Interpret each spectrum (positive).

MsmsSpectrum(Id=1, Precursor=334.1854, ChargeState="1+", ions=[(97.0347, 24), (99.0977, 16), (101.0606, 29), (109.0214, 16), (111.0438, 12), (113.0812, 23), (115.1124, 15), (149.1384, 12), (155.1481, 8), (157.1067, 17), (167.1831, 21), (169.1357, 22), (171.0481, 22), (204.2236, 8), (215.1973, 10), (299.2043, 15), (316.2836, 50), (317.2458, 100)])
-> The ion is C15H28NO7+. This scan alone may not settle the call. Some main peaks are unassigned, so the spectrum may be mixed. Elutes at 129 s.

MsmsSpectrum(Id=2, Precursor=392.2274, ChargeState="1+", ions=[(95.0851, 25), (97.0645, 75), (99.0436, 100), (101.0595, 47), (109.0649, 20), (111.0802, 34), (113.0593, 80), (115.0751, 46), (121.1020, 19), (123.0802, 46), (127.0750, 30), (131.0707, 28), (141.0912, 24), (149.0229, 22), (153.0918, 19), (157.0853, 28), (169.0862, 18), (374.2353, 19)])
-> Tentative composition C18H34NO8+. Confidence 0.64. Elutes at 130 s.
Assigned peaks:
  169.0862 C9H13O3+
  157.0853 C8H13O3+
  149.0229 C8H5O3+
  141.0912 C8H13O2+
  131.0707 C6H11O3+
  127.0750 C7H11O2+
  123.0802 C8H11O+
  115.0751 C6H11O2+
  113.0593 C6H9O2+
  111.0802 C7H11O+
  109.0649 C7H9O+
  101.0595 C5H9O2+
  99.0436 C5H7O2+
  97.0645 C6H9O+
  95.0851 C7H11+

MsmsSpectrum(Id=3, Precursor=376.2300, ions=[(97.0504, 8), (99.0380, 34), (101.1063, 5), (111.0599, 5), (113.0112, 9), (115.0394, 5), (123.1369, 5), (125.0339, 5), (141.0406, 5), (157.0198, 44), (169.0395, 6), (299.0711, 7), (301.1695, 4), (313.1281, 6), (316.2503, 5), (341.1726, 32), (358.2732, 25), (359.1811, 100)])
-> Fragments with one fitting formula: 125.0339 C5H5N2O2+, 115.0394 C5H7O3+, 97.0504 C3H5N4+. Elutes at 124 s.

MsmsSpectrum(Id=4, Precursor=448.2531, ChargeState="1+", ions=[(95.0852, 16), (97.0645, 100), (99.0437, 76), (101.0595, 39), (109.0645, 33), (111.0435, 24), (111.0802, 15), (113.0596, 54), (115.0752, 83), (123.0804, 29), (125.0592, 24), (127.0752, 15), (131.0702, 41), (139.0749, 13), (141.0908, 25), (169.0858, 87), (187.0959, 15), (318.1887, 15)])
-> Tentative composition C21H38NO9+. Confidence 0.59. Elutes at 117 s.
Assigned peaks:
  187.0959 C9H15O4+
  169.0858 C9H13O3+
  141.0908 C8H13O2+
  139.0749 C8H11O2+
  131.0702 C6H11O3+
  127.0752 C7H11O2+
  125.0592 C7H9O2+
  123.0804 C8H11O+
  115.0752 C6H11O2+
  113.0596 C6H9O2+
  111.0802 C7H11O+
  111.0435 C6H7O2+
  109.0645 C7H9O+
  101.0595 C5H9O2+
  99.0437 C5H7O2+
  97.0645 C6H9O+
  95.0852 C7H11+

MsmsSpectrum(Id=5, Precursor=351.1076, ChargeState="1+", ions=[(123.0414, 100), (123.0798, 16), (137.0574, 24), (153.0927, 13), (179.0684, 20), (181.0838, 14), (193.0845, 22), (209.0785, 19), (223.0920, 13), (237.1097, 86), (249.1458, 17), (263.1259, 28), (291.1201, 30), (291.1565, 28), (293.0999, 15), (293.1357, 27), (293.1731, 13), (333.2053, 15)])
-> No confident match or formula. Elutes at 151 s.

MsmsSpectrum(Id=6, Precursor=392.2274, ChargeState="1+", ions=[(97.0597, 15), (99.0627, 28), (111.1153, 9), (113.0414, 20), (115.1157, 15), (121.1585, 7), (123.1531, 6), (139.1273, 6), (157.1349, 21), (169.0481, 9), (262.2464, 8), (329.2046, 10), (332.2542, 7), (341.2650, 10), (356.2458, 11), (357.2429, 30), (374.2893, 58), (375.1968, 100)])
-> Tentative composition C18H34NO8+. This scan alone may not settle the call. Elutes at 132 s.

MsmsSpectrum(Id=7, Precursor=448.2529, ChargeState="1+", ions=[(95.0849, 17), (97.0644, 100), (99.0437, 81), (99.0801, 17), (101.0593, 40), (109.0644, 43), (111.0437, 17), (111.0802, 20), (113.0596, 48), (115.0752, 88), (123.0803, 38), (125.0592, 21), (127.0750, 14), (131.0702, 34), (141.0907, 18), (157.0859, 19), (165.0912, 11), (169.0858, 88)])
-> Tentative composition C21H38NO9+. Confidence 0.59. Elutes at 124 s.
Assigned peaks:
  169.0858 C9H13O3+
  165.0912 C10H13O2+
  157.0859 C8H13O3+
  141.0907 C8H13O2+
  131.0702 C6H11O3+
  127.0750 C7H11O2+
  125.0592 C7H9O2+
  123.0803 C8H11O+
  115.0752 C6H11O2+
  113.0596 C6H9O2+
  111.0802 C7H11O+
  111.0437 C6H7O2+
  109.0644 C7H9O+
  101.0593 C5H9O2+
  99.0801 C6H11O+
  99.0437 C5H7O2+
  97.0644 C6H9O+
  95.0849 C7H11+

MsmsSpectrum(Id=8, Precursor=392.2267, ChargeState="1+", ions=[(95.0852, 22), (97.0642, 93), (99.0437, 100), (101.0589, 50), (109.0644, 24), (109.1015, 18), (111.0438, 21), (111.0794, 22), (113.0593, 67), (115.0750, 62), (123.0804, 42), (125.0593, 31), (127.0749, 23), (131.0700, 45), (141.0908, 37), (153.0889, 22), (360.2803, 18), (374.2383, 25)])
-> Tentative composition C18H34NO8+. Confidence 0.64. Elutes at 114 s.
Assigned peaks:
  141.0908 C8H13O2+
  131.0700 C6H11O3+
  127.0749 C7H11O2+
  125.0593 C7H9O2+
  123.0804 C8H11O+
  115.0750 C6H11O2+
  113.0593 C6H9O2+
  111.0794 C7H11O+
  111.0438 C6H7O2+
  109.1015 C8H13+
  109.0644 C7H9O+
  101.0589 C5H9O2+
  99.0437 C5H7O2+
  97.0642 C6H9O+
  95.0852 C7H11+

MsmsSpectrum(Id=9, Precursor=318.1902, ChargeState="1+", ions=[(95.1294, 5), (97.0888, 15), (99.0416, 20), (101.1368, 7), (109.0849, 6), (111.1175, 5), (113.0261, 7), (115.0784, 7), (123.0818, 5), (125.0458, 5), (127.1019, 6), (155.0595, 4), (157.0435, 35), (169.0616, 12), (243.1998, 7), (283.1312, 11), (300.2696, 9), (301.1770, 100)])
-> Tentative composition C15H28NO6+. This scan alone may not settle the call. Some main peaks are unassigned, so the spectrum may be mixed. Elutes at 113 s.

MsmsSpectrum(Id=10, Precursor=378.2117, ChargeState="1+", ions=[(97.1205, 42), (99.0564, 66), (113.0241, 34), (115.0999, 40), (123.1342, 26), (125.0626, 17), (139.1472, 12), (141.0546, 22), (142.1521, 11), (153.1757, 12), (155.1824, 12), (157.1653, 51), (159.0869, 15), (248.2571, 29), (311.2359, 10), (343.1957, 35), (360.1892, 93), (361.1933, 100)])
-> Fragments with one fitting formula: 141.0546 C7H9O3+, 139.1472 C10H19+. Elutes at 140 s.

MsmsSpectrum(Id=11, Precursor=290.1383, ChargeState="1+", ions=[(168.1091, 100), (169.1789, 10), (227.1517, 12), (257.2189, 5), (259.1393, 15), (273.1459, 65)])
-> Tentative composition C16H20NO4+. This scan alone may not settle the call. Elutes at 155 s.

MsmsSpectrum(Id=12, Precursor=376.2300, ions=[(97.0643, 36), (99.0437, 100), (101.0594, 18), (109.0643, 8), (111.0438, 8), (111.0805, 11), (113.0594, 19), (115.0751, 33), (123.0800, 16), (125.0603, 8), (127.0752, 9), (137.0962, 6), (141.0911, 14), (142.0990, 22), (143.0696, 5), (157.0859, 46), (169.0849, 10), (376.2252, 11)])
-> Ranked ion formulas (unconfirmed): C16H35NNaO7+ (94% of fragment height). The first would be C16H35NO7 as [M+Na]+. Assuming C16H35NNaO7+: peaks explained: 169.0849 C9H13O3+, 157.0859 C8H13O3+, 143.0696 C7H11O3+, 141.0911 C8H13O2+, 137.0962 C9H13O+, 127.0752 C7H11O2+, 125.0603 C7H9O2+, 123.0800 C8H11O+, 115.0751 C6H11O2+, 113.0594 C6H9O2+, 111.0805 C7H11O+, 111.0438 C6H7O2+, 109.0643 C7H9O+, 101.0594 C5H9O2+, 99.0437 C5H7O2+, 97.0643 C6H9O+. Elutes at 123 s.

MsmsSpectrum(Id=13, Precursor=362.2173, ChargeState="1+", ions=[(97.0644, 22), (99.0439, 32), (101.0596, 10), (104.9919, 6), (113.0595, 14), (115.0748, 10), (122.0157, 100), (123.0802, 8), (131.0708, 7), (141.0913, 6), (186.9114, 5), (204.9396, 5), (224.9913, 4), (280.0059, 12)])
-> C17H32NO7+; most likely C17H28O7 as [M+NH4]+. No structure assigned. This scan alone may not settle the call. Confidence 0.75. Elutes at 156 s.
Assigned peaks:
  141.0913 C8H13O2+
  131.0708 C6H11O3+
  123.0802 C8H11O+
  115.0748 C6H11O2+
  113.0595 C6H9O2+
  101.0596 C5H9O2+
  99.0439 C5H7O2+
  97.0644 C6H9O+

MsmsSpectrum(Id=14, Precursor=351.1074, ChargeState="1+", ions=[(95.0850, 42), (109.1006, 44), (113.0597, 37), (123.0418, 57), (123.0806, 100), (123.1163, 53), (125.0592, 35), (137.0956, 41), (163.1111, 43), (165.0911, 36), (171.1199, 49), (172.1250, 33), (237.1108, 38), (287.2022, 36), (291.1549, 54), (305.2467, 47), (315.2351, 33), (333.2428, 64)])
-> Fragments with one fitting formula: 165.0911 C10H13O2+, 137.0956 C9H13O+, 123.1163 C9H15+, 123.0806 C8H11O+, 113.0597 C6H9O2+, 109.1006 C8H13+, 95.0850 C7H11+. Elutes at 142 s.

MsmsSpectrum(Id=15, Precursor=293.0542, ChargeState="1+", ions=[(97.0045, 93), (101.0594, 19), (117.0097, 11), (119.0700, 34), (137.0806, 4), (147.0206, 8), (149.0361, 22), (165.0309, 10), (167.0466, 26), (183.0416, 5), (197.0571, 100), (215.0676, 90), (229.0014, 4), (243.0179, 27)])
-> Reads as inorganic or metal-containing ion. This scan alone may not settle the call. Confidence 0.78. Elutes at 149 s.

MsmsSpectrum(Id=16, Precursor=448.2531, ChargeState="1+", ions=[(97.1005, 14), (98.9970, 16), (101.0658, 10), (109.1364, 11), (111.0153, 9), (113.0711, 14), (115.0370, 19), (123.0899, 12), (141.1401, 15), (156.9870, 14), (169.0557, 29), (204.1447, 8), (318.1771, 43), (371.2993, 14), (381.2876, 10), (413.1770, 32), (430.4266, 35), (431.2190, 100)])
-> Fragments with one fitting formula: 113.0711 C5H9N2O+, 97.1005 C7H13+. Elutes at 118 s.

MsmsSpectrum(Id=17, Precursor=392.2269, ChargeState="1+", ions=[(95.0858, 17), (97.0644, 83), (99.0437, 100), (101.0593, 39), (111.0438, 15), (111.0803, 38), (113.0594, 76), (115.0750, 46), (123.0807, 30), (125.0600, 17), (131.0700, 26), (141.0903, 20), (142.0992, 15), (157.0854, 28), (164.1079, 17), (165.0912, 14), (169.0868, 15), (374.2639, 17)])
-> Tentative composition C18H34NO8+. Confidence 0.64. Elutes at 122 s.
Assigned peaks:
  165.0912 C10H13O2+
  157.0854 C8H13O3+
  141.0903 C8H13O2+
  131.0700 C6H11O3+
  125.0600 C7H9O2+
  123.0807 C8H11O+
  115.0750 C6H11O2+
  113.0594 C6H9O2+
  111.0803 C7H11O+
  111.0438 C6H7O2+
  101.0593 C5H9O2+
  99.0437 C5H7O2+
  97.0644 C6H9O+
  95.0858 C7H11+

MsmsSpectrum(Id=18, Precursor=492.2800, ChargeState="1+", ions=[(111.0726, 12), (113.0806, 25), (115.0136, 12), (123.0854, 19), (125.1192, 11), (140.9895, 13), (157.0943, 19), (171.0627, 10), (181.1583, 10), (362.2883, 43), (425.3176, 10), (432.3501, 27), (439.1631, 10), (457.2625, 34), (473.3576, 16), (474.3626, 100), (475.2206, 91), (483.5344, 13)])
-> Tentative composition C23H42NO10+. This scan alone may not settle the call. Elutes at 132 s.

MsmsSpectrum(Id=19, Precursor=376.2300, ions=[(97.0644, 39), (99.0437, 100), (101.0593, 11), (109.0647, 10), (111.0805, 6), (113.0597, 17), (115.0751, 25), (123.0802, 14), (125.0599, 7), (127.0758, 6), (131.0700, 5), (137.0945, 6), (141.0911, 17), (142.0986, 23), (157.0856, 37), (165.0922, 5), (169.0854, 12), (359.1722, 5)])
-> Ranked ion formulas (unconfirmed): C16H35NNaO7+ (85% of fragment height). The first would be C16H35NO7 as [M+Na]+. Assuming C16H35NNaO7+: peaks explained: 169.0854 C9H13O3+, 157.0856 C8H13O3+, 141.0911 C8H13O2+, 131.0700 C6H11O3+, 127.0758 C7H11O2+, 125.0599 C7H9O2+, 123.0802 C8H11O+, 115.0751 C6H11O2+, 113.0597 C6H9O2+, 111.0805 C7H11O+, 109.0647 C7H9O+, 101.0593 C5H9O2+, 99.0437 C5H7O2+, 97.0644 C6H9O+. Elutes at 134 s.

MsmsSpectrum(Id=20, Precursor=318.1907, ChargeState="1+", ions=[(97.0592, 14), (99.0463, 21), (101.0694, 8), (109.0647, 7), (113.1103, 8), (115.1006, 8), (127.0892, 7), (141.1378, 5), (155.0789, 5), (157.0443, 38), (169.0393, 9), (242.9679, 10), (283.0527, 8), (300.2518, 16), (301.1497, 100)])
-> The ion is C15H28NO6+. This scan alone may not settle the call. Elutes at 146 s.

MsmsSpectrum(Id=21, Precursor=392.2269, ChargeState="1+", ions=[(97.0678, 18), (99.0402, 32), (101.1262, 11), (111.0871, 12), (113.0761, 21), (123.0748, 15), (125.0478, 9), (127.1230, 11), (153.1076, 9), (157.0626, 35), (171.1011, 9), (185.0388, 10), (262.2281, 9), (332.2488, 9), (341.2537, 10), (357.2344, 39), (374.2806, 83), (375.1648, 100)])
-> Tentative composition C18H34NO8+. The call may need more than this one scan. Some main peaks are unassigned, so the spectrum may be mixed. Elutes at 123 s.

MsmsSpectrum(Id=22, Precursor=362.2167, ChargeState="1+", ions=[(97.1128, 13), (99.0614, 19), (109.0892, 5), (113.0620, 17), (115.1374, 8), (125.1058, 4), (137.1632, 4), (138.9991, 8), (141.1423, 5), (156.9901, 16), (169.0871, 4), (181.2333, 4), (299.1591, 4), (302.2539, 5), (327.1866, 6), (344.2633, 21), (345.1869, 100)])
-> The ion is C17H32NO7+. This scan alone may not settle the call. Elutes at 128 s.

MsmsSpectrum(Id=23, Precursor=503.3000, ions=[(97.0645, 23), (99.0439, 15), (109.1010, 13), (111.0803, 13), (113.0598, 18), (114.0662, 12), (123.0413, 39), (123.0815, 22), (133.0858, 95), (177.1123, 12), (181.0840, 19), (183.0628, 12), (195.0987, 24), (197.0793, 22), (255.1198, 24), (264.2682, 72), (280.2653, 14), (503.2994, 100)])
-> Fragments with one fitting formula: 133.0858 C6H13O3+, 113.0598 C6H9O2+, 111.0803 C7H11O+, 109.1010 C8H13+, 99.0439 C5H7O2+, 97.0645 C6H9O+. Possible markers: 133.0858 (polyethylene glycol unit). Elutes at 138 s.

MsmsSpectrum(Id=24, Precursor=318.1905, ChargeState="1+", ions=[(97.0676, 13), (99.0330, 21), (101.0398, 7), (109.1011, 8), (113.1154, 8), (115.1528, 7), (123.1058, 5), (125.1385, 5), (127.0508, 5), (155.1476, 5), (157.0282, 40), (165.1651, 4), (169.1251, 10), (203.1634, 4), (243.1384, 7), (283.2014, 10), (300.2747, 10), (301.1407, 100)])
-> The ion is C15H28NO6+. This scan alone may not settle the call. Some main peaks are unassigned, so the spectrum may be mixed. Elutes at 130 s.

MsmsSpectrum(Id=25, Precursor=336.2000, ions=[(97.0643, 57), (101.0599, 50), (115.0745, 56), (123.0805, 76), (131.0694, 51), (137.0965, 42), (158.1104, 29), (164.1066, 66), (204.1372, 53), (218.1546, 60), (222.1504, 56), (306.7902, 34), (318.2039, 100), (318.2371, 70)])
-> Tentative composition C15H30NO7+. This ion alone may not settle the call. Confidence 0.71. Elutes at 116 s.
Assigned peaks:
  204.1372 C13H18NO+
  164.1066 C10H14NO+
  137.0965 C9H13O+
  131.0694 C6H11O3+
  123.0805 C8H11O+
  115.0745 C6H11O2+
  101.0599 C5H9O2+
  97.0643 C6H9O+

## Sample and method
MS platform: LTQ Velos ETD
Run type: pooled QC
Method: LC-MS/MS lipidomics positive mode
Dataset: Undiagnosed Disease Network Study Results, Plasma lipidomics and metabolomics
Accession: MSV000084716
